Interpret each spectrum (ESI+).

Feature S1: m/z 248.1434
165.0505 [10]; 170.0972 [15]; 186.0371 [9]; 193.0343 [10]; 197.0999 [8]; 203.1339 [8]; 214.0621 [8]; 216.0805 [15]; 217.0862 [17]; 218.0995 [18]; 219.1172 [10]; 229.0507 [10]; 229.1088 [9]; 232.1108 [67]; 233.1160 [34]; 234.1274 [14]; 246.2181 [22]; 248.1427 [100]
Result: Ion formula probably C18H18N+. tR 289 s.

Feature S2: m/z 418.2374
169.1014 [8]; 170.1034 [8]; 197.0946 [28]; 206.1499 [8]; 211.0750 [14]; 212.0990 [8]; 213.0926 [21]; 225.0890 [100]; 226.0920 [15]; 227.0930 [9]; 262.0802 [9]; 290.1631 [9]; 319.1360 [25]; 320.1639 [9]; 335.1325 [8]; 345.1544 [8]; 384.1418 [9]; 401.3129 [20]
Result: Ion formula probably C27H32NO3+. tR 290 s.

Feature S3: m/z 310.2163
171.1111 [6]; 183.1207 [9]; 193.0972 [5]; 193.1288 [7]; 199.0716 [7]; 210.1559 [9]; 211.1111 [100] [C15H15O+ (loss of C6H13N)]; 212.1128 [23]; 213.0919 [6]; 219.1765 [8]; 227.0747 [6]; 228.1038 [32]; 229.1056 [9]; 233.1516 [5]; 248.1399 [5]; 249.1382 [6]; 285.1003 [7]; 291.1370 [7]
Result: Ion formula probably C21H28NO+. tR 292 s.

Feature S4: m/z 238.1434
167.9950 [3]; 175.0025 [2]; 177.0872 [4]; 178.0795 [2]; 178.1224 [100] [C11H16NO+ (loss of C2H4O2)]; 178.1721 [3]; 179.1234 [22]; 180.1257 [3]; 204.0910 [2]; 211.1331 [3]; 238.1408 [21] [C13H20NO3+ (precursor)]
Result: Ion formula probably C13H20NO3+. tR 295 s.

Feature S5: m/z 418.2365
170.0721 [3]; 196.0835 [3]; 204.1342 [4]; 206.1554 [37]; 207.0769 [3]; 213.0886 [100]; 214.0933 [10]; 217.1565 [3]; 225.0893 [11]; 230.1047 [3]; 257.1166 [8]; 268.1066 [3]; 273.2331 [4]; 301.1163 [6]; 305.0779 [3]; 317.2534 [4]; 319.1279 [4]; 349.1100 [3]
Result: Ion formula probably C27H32NO3+. Much of the strong signal is not assigned to this ion. tR 297 s.

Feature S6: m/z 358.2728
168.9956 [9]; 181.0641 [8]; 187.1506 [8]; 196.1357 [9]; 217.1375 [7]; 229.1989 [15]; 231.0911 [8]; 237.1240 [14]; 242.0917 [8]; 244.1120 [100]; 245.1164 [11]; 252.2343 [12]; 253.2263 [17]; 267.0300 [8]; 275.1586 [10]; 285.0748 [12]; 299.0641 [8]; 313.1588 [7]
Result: Ion formula probably C23H36NO2+. This scan alone may not settle the call. Much of the strong signal is not assigned to this ion. tR 298 s.

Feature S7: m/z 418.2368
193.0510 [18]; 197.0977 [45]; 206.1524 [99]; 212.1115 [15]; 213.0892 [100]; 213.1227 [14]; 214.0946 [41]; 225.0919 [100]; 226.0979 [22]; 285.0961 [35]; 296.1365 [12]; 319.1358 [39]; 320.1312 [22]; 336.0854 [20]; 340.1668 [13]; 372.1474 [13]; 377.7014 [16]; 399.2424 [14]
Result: Ion formula probably C27H32NO3+. This scan alone may not settle the call. tR 299 s.

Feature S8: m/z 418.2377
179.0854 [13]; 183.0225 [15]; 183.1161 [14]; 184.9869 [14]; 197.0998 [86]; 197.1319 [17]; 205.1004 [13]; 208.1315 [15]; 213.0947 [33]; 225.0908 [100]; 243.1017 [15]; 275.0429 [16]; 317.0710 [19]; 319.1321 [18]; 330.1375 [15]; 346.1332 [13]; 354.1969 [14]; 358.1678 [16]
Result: Ion formula probably C27H32NO3+. This scan alone may not settle the call. Much of the strong signal is not assigned to this ion. tR 300 s.

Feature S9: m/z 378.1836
199.1475 [6]; 213.0913 [6]; 225.0884 [7]; 230.0971 [5] [C17H12N+]; 240.1414 [5]; 241.0823 [5]; 242.0947 [5]; 243.1077 [10]; 243.9354 [5]; 244.1120 [100] [C18H14N+]; 245.1113 [9]; 296.0883 [6]; 343.1316 [5]; 345.2441 [5]; 346.1358 [5]; 360.1742 [54] [C27H22N+ (loss of H2O)]; 361.1752 [10]; 362.1809 [15]
Result: Ion formula probably C27H24NO+. This scan alone may not settle the call. tR 301 s.

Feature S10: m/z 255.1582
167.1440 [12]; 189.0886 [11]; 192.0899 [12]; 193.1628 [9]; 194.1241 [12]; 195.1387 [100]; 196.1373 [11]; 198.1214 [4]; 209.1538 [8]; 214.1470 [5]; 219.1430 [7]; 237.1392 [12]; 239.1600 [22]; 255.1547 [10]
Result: Formula candidates: C14H23O4+ 0.22. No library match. tR 303 s.

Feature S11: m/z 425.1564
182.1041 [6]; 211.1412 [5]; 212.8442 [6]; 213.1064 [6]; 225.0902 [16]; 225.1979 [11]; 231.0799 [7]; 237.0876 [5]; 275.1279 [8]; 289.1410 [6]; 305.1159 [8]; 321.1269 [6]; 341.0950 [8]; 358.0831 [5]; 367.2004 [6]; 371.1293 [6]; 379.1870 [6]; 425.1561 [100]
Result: Ion formula probably C22H26NaO7+. tR 305 s.

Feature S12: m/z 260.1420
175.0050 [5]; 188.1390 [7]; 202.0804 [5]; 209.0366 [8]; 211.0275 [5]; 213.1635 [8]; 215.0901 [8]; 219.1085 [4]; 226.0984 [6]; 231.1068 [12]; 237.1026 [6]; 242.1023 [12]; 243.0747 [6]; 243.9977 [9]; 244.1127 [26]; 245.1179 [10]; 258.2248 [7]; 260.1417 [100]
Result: Ion formula probably C19H18N+. This scan alone may not settle the call. tR 309 s.

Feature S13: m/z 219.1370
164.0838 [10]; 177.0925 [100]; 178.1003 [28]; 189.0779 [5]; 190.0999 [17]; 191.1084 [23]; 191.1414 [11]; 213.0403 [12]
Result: Ion formula probably C14H19O2+. This spectrum alone may not be enough to confirm it. tR 309 s.

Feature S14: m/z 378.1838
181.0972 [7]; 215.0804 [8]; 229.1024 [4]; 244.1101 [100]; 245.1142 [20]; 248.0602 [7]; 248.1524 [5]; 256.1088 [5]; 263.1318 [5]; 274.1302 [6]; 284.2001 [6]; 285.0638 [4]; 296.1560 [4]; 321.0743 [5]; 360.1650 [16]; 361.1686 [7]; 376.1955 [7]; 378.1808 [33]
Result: Ion formula probably C27H24NO+. This scan alone may not settle the call. tR 310 s.

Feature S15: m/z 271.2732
183.1751 [2]; 188.0754 [3]; 189.1631 [3]; 227.1711 [2]; 240.2310 [100] [C15H30NO+ (loss of CH5N)]; 241.2323 [19]; 243.2388 [2]; 246.1511 [2]; 254.2421 [10]; 255.1956 [4]; 255.2508 [5]; 258.1248 [2]; 269.2583 [2]
Result: Likely formula C16H34N2O ([M+H]+, ion C16H35N2O+). This scan alone may not settle the call. tR 314 s.
Candidates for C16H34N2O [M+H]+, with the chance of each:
  N-[3-(methylamino)propyl]dodecanamide, CCCCCCCCCCCC(=O)NCCCNC (0.24)
  N-(3-aminopropyl)-N-methyldodecanamide, CCCCCCCCCCCC(=O)N(C)CCCN (0.05)
  not listed (0.71)

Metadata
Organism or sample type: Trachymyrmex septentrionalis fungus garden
Mass spectrometer: maXis
Method: C18 reversed phase, ESI, maXis Q-TOF
Material: fungus garden
Extract: dichloromethane/methanol
Study: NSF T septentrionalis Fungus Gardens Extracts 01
